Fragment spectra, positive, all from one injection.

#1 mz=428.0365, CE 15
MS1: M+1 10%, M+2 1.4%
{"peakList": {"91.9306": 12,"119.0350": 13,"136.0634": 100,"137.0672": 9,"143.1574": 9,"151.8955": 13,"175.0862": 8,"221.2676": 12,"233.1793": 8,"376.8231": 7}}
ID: Ion C10H16N5O10P2+, likely [M+H]+ of C10H15N5O10P2; structure open. Likely class: Purine nucleotides. (p = 0.77). Eluted at 108 s.
Chance of each structure for C10H15N5O10P2 [M+H]+: Adenosine 5'-diphosphate, Nc1ncnc2c1ncn2C1OC(COP(=O)(O)OP(=O)(O)O)C(O)C1O (0.09); Nc1ncnc2c1ncn2C1OC(CO)C(OP(=O)(O)OP(=O)(O)O)C1O (0.03); none of these (0.88)

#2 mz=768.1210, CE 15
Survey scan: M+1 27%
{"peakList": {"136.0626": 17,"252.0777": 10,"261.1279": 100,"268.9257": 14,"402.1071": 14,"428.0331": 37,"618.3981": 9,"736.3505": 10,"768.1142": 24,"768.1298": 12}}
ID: Likely Coenzyme a, CC(C)(COP(=O)(O)OP(=O)(O)OCC1OC(n2cnc3c(N)ncnc32)C(O)C1OP(=O)(O)O)C(O)C(=O)NCCC(=O)NCCS (C21H36N7O16P3S, [M+H]+). Likely class: Purine nucleotides. (p = 0.78). Eluted at 110 s.
Chance of each structure for C21H36N7O16P3S [M+H]+: Coenzyme a, CC(C)(COP(=O)(O)OP(=O)(O)OCC1OC(n2cnc3c(N)ncnc32)C(O)C1OP(=O)(O)O)C(O)C(=O)NCCC(=O)NCCS (0.78); CC(C)(COP(=O)(O)OP(=O)(O)OCC1OC(n2cnc3c(N)ncnc32)C(OP(=O)(O)O)C1O)C(O)C(=O)NCCC(=O)NCCS (0.15); CC(C)(COP(=O)(OCC1OC(n2cnc3c(N)ncnc32)C(O)C1OP(=O)(O)O)OP(=O)(O)O)C(O)C(=O)NCCC(=O)NCCS (0.03); none of these (0.04)

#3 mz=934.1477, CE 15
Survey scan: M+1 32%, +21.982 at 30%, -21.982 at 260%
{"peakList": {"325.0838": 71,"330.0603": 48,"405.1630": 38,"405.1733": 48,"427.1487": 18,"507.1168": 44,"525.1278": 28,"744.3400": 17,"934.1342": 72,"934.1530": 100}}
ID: Ion C27H44N7NaO20P3S+, likely [M+Na]+ of C27H44N7O20P3S; structure open. (p = 0.90). Eluted at 118 s.
Chance of each structure for C27H44N7O20P3S [M+Na]+: 3-Hydroxy-3-methylglutaryl-CoA, CC(O)(CC(=O)O)CC(=O)SCCNC(=O)CCNC(=O)C(O)C(C)(C)COP(=O)(O)OP(=O)(O)OCC1OC(n2cnc3c(N)ncnc32)C(O)C1OP(=O)(O)O (0.24); 3-Hydroxyadipyl-CoA, CC(C)(COP(=O)(O)OP(=O)(O)OCC1OC(n2cnc3c(N)ncnc32)C(O)C1OP(=O)(O)O)C(O)C(=O)NCCC(=O)NCCSC(=O)CC(O)CCC(=O)O (0.04); CC(O)(CCC(=O)O)C(=O)SCCNC(=O)CCNC(=O)C(O)C(C)(C)COP(=O)(O)OP(=O)(O)OCC1OC(n2cnc3c(N)ncnc32)C(O)C1OP(=O)(O)O (0.04); none of these (0.68)

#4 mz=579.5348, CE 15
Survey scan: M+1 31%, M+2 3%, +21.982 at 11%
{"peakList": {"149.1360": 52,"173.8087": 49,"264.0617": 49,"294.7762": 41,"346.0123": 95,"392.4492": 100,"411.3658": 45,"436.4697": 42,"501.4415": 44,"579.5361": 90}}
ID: Not annotated. Eluted at 793 s.

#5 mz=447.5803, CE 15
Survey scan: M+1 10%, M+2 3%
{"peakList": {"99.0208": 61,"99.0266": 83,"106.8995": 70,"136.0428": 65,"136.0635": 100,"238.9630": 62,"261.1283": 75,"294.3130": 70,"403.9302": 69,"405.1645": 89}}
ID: Likely multiply charged ion. This ion alone may not settle the call. (p = 0.90). Eluted at 113 s.

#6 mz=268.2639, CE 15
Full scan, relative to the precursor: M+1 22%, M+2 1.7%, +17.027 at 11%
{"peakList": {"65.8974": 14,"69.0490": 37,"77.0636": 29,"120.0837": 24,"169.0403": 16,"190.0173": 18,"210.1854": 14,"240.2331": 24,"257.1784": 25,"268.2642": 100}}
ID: Precursor loses C2H4 to 240.2331. Eluted at 683 s.

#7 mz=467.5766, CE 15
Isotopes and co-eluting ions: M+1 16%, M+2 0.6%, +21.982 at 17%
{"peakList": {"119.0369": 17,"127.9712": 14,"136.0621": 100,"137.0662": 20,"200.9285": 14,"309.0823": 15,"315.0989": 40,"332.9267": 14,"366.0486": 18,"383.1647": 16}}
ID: Likely multiply charged ion. This ion alone may not settle the call. (p = 0.90). Eluted at 115 s.

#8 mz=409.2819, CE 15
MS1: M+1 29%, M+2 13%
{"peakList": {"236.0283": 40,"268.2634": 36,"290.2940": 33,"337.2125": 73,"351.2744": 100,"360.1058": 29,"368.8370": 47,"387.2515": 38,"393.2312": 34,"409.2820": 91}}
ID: Best ion formula, uncertain: C21H42KN2O3+. This ion alone may not settle the call. Eluted at 643 s.

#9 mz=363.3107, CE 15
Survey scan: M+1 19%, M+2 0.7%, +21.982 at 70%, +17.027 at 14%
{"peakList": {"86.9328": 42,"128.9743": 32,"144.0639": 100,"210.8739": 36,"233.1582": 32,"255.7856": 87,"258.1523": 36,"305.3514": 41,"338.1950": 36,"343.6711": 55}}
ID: Unknown. Eluted at 702 s.

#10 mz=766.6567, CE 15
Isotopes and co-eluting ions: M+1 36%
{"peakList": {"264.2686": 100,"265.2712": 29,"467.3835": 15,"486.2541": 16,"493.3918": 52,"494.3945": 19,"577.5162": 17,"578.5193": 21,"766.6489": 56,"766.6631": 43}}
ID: No annotation. Eluted at 849 s.

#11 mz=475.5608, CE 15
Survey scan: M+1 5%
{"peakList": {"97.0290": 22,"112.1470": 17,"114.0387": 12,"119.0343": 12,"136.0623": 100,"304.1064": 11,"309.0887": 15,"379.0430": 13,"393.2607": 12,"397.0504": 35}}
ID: Likely multiply charged ion. This ion alone may not settle the call. (p = 0.90). Eluted at 107 s.

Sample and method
Acquired on: Waters SYNAPT G2-S
